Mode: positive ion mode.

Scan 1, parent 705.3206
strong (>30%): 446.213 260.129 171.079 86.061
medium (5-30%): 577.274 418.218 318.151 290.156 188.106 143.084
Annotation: Ion C31H45N8O11+, likely [M+H]+ of C31H44N8O11; structure open. This scan alone may not settle the call. (p = 0.76). Observed at 2.9 min.
Fragment ions: 171.079 C10H9N3+• | 188.106 C12H14NO+ | 260.129 C15H18NO3+

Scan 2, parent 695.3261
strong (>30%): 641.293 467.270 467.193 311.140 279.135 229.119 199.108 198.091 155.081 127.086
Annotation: Mass differences fit 3 H2O to 641.293. Small ions: 155.081 C7H11N2O2+, 127.086 C6H11N2O+. No confident formula. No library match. Observed at 3.1 min.

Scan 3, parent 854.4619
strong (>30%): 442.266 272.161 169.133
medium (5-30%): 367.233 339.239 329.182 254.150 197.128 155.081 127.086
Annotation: Small ions: 169.133 C9H17N2O+, 155.081 C7H11N2O2+, 127.086 C6H11N2O+. No confident formula. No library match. Observed at 3.0 min.

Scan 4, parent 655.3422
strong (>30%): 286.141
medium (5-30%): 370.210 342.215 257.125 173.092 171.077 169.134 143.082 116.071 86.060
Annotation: Ion C28H47N8O10+, likely [M+H]+ of C28H46N8O10; structure open. (p = 0.86). Observed at 3.1 min.
Fragment ions: 86.060 C4H8NO+ | 116.071 C5H10NO2+ | 143.082 C6H11N2O2+ | 169.134 C9H17N2O+ | 171.077 C7H11N2O3+ | 173.092 C7H13N2O3+ | 342.215 C15H28N5O4+ | 370.210 C16H28N5O5+

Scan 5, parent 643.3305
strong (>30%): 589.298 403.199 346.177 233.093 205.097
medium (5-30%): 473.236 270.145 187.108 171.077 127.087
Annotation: Mass differences fit 3 H2O to 589.298. Small ions: 171.077 C7H11N2O3+, 127.087 C6H11N2O+. No confident formula. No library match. Observed at 3.0 min.

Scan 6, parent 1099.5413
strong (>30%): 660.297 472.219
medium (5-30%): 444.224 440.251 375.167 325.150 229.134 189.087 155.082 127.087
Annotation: Small ions: 155.082 C7H11N2O2+, 127.087 C6H11N2O+. No confident formula. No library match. Observed at 2.9 min.

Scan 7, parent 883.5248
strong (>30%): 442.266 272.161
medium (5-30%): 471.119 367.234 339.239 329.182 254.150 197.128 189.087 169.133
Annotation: Tentative composition C40H71N10O12+. This ion alone may not settle the call. (p = 0.70). Observed at 3.0 min.
Fragment ions: 169.133 C9H17N2O+ | 189.087 C7H13N2O4+ | 197.128 C10H17N2O2+ | 254.150 C12H20N3O3+ | 272.161 C12H22N3O4+

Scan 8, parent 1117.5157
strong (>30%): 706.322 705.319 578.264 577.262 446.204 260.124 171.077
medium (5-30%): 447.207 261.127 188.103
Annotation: Small ions: 171.077 C7H11N2O3+. No confident formula. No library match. Observed at 3.0 min.

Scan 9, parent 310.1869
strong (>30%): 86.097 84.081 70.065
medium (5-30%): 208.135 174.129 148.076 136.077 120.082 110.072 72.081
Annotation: Tentative composition C13H28NO7+. (p = 0.51). Observed at 3.1 min.
Fragment ions: 70.065 C4H8N+ | 72.081 C4H10N+ | 84.081 C5H10N+ | 86.097 C5H12N+ | 120.082 C8H10N+ | 148.076 C9H10NO+

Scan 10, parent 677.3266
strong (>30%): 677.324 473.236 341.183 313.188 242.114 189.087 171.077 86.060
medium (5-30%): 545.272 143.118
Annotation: Ion C28H46N8NaO10+, likely [M+Na]+ of C28H46N8O10; structure open. This ion alone may not settle the call. (p = 0.78). Observed at 3.1 min.
Fragment ions: 86.060 C4H8NO+ | 143.118 C7H15N2O+ | 171.077 C7H11N2O3+ | 189.087 C7H13N2O4+ | 677.324 precursor

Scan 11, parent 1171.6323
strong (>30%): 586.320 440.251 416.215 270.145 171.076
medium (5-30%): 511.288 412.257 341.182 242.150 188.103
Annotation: Ion C50H87N14O18+, likely [2M+H]+ of C25H43N7O9; structure open. This ion alone may not settle the call. (p = 0.87). Observed at 3.1 min.
Fragment ions: 171.076 C7H11N2O3+ | 188.103 C7H14N3O3+ | 242.150 C11H20N3O3+ | 270.145 C12H20N3O4+

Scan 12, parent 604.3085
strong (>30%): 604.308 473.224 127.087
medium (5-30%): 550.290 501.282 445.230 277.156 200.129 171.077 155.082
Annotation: Small ions: 171.077 C7H11N2O3+, 155.082 C7H11N2O2+, 127.087 C6H11N2O+. No confident formula. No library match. Observed at 3.0 min.

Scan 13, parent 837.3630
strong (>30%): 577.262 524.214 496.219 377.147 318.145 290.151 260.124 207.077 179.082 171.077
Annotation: Small ions: 171.077 C7H11N2O3+. No confident formula. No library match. Observed at 3.1 min.

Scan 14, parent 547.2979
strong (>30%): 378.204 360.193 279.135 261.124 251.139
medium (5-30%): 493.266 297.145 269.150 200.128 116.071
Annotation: Mass differences fit 3 H2O to 493.266. Small ions: 116.071 C5H10NO2+. Candidate ion formulas, none certain: C24H43N4O10+ (score 0.09, explains 100%). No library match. Observed at 3.1 min.

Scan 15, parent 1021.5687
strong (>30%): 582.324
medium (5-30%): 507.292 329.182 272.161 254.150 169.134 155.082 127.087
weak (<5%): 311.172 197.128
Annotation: Ion C46H77N12O14+, likely [2M+H]+ of C23H38N6O7; structure open. Likely class: Polypeptides. This ion alone may not settle the call. (p = 0.90). Observed at 3.0 min.
Fragment ions: 127.087 C6H11N2O+ | 155.082 C7H11N2O2+ | 169.134 C9H17N2O+ | 197.128 C10H17N2O2+ | 254.150 C12H20N3O3+

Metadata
Organism: Burkholderia
Instrument: Orbitrap ID-X
Run details: method: Orbitrap ID-X LC-MS/MS; extract: butanol; medium: 2S4G
Study: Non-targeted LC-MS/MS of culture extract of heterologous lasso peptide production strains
